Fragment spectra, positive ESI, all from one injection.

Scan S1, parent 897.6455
[239.095 (7319) 257.103 (5634) [C12H17O6+] 275.115 (6835) [C12H19O7+] 307.155 (6982) [C17H23O5+] 325.169 (9809) 331.184 (3967) 343.180 (5927) 439.240 (3650) [C34H31+] 611.381 (9999) [C33H55O10+] 612.383 (6772)]
Which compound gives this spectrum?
Ion formula probably C54H89O10+. Another ion of the same compound would help confirm this. Observed at 339 s.

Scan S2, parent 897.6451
[239.095 (2160) 257.106 (4992) 275.116 (3117) 307.159 (2160) 325.165 (7924) [C17H25O6+] 331.181 (2946) 343.175 (4621) [C17H27O7+] 507.297 (2946) [C28H43O8+] 611.383 (9999) [C33H55O10+] 612.387 (2790)]
Which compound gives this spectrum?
Ion formula probably C54H89O10+. Another ion of the same compound would help confirm this. Observed at 341 s.

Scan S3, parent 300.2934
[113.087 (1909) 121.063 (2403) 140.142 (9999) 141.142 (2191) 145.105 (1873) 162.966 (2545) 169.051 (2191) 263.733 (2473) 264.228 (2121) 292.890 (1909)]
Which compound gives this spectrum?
Ion formula probably C18H38NO2+. This scan alone may not settle the call. Observed at 182 s.

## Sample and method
Source: Cyanobacteria
Acquired on: maXis
Study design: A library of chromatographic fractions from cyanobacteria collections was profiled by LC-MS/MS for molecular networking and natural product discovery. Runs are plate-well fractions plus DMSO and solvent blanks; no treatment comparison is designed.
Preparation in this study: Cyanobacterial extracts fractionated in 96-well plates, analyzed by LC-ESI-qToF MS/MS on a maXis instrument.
Method: LC-ESI-qToF MS/MS, maXis
Study: Cyanobacteria
